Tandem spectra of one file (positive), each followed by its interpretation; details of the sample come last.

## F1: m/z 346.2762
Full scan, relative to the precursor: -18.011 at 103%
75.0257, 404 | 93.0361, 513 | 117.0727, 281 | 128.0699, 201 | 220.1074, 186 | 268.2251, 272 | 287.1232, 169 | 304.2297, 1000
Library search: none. Ranked ion formulas (unconfirmed): C19H40NO2S+ 0.28. Losses from the precursor: C3H6 to 304.2297. Elutes at 168 s. CE 35.

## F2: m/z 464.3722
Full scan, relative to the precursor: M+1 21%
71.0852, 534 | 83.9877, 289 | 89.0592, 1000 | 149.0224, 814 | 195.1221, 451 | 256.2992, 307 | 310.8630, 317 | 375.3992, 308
Best ion formula, uncertain: C28H50NO4+. Class: Benzene and substituted derivatives. Confidence 0.85. Elutes at 169 s. CE 35.
Annotated peaks: 256.2992: C17H38N+; 149.0224: C8H5O3+; 71.0852: C5H11+

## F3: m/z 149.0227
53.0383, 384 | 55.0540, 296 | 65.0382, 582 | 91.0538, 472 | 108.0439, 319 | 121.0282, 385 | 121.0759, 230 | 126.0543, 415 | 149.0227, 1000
Best ion formula, uncertain: C8H5O3+. The spectrum may be mixed. Elutes at 170 s. CE 35.

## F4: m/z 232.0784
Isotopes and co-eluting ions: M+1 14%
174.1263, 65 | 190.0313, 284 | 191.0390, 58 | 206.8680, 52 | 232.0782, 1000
Best ion formula, uncertain: C13H14NOS+. Confidence 0.87. Elutes at 169 s. CE 35.
Annotated peaks: 232.0782: C13H14NOS+ precursor; 191.0390: C10H9NOS+•; 190.0313: C10H8NOS+ (loss of C3H6)

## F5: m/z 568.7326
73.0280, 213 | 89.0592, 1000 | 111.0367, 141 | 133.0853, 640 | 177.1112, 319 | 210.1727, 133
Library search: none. No confident formula. The spectrum may be mixed. Elutes at 168 s. CE 35.

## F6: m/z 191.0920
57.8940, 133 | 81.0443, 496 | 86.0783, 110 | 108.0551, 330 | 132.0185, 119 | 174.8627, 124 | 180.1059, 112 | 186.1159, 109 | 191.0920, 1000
Ion C9H11N4O+, likely [M+H]+ of C9H10N4O; structure open. A better scan would help confirm this. Confidence 0.87. Elutes at 167 s. CE 35.
Annotated peaks: 191.0920: C9H11N4O+ precursor; 108.0551: C5H6N3+ (loss of C4H5NO); 81.0443: C4H5N2+ (loss of C5H6N2O)

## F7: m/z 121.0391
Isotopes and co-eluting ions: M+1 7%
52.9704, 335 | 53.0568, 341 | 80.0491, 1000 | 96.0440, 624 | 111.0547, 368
Best ion formula, uncertain: C6H5N2O+. A better scan would help confirm this. Much of the strong signal is not assigned to this ion. Elutes at 166 s. CE 35.

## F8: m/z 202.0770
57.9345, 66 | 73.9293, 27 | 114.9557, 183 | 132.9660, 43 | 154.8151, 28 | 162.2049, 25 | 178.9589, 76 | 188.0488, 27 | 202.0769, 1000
Reads as inorganic or metal-containing ion. Confidence 0.80. Elutes at 168 s. CE 35.

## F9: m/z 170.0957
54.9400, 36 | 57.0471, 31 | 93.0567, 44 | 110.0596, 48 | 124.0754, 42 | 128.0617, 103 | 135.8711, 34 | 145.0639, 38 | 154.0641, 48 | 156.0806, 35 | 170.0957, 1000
Best ion formula, uncertain: C12H12N+. Elutes at 167 s. CE 35.

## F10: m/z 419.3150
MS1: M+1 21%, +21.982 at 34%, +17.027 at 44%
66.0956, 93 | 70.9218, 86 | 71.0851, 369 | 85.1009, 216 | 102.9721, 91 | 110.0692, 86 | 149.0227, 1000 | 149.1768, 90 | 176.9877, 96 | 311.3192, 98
Composition C26H43O4+; not identified further. A better scan would help confirm this. Confidence 0.98. Elutes at 169 s. CE 35.
Annotated peaks: 149.0227: C8H5O3+; 85.1009: C6H13+; 71.0851: C5H11+
Candidates for C26H42O4 [M+H]+, with the chance of each: Diisononyl phthalate, CC(C)CCCCCCOC(=O)c1ccccc1C(=O)OCCCCCCC(C)C, p=0.23; Maxacalcitol, C=C1C(=CC=C2CCCC3(C)C2CCC3C(C)OCCC(C)(C)O)CC(O)CC1O, p=0.10; Octyl decyl phthalate, CCCCCCCCCCOC(=O)c1ccccc1C(=O)OCCCCCCCC, p=0.03; none of these, p=0.64

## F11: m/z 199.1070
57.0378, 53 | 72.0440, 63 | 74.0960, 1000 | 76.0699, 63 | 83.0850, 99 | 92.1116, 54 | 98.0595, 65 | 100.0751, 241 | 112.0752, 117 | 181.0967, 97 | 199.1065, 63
Ion C9H15N2O3+, likely [M+H]+ of C9H14N2O3; structure open. Confidence 0.73. The spectrum may be mixed. Elutes at 170 s. CE 35.
Annotated peaks: 199.1065: C9H15N2O3+ precursor; 181.0967: C9H13N2O2+ (loss of H2O); 112.0752: C6H10NO+ (loss of C3H5NO2); 100.0751: C5H10NO+ (loss of C4H5NO2); 98.0595: C5H8NO+ (loss of C4H7NO2); 83.0850: C6H11+ (loss of C3H4N2O3); 74.0960: C4H12N+ (loss of C5H3NO3); 72.0440: C3H6NO+ (loss of C6H9NO2)

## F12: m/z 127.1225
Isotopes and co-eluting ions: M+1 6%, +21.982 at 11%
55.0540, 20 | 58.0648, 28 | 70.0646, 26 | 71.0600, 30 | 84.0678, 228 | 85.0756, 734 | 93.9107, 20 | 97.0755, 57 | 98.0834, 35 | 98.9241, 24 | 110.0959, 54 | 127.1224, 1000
[M+H]+ of C7H14N2; best candidate, uncertain: 2-butyl-4,5-dihydro-1H-imidazole, CCCCC1=NCCN1. Confidence 0.52. Elutes at 168 s. CE 35.
Annotated peaks: 127.1224: C7H15N2+ precursor; 110.0959: C7H12N+ (loss of NH3); 97.0755: C5H9N2+ (loss of C2H6); 85.0756: C4H9N2+ (loss of C3H6); 71.0600: C3H7N2+ (loss of C4H8)
Candidates for C7H14N2 [M+H]+, with the chance of each: 2-butyl-4,5-dihydro-1H-imidazole, CCCCC1=NCCN1, p=0.52; 4-butyl-2,3-dihydro-1H-imidazole, CCCCC1=CNCN1, p=0.05; none of these, p=0.43

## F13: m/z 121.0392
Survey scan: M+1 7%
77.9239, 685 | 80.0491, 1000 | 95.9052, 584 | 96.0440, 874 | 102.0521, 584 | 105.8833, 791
Best ion formula, uncertain: C6H5N2O+. A better scan would help confirm this. Much of the strong signal is not assigned to this ion. Elutes at 171 s. CE 35.

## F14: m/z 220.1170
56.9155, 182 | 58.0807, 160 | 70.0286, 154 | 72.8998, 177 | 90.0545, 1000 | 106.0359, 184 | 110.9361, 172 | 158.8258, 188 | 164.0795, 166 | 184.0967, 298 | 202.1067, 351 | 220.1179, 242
[M+H]+ of C9H17NO5; best candidate, uncertain: pantothenic acid, CC(C)(CO)C(O)C(=O)NCCC(=O)O. Confidence 0.53. Elutes at 167 s. CE 35.
Annotated peaks: 220.1179: C9H18NO5+ precursor; 202.1067: C9H16NO4+ (loss of H2O); 184.0967: C9H14NO3+ (loss of 2 H2O); 90.0545: C3H8NO2+ (loss of C6H10O3); 70.0286: C3H4NO+ (loss of C6H14O4)
Candidates for C9H17NO5 [M+H]+, with the chance of each: pantothenic acid, CC(C)(CO)C(O)C(=O)NCCC(=O)O, p=0.53; none of these, p=0.47

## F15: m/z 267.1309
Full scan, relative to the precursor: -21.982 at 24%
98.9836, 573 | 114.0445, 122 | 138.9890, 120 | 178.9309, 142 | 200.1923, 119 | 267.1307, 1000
Best ion formula, uncertain: C11H20N2NaO4+. A better scan would help confirm this. Confidence 0.87. Elutes at 169 s. CE 35.

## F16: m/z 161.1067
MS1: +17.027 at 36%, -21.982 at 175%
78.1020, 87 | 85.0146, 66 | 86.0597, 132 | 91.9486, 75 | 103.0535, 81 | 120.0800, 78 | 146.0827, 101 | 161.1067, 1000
Composition C10H13N2+; not identified further. A better scan would help confirm this. Elutes at 167 s. CE 35.

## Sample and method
Organism: Homo sapiens
Acquired on: Obitrap ID-X Tribrid
Study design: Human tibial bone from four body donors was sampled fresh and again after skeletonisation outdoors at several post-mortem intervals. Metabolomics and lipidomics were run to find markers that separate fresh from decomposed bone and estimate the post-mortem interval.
Material: tibial bone
Clinical group: deceased body donor
Decomposition stage: Skeletonised
Method: HILIC, positive ESI, metabolomics
Time: 219 days post-mortem
Data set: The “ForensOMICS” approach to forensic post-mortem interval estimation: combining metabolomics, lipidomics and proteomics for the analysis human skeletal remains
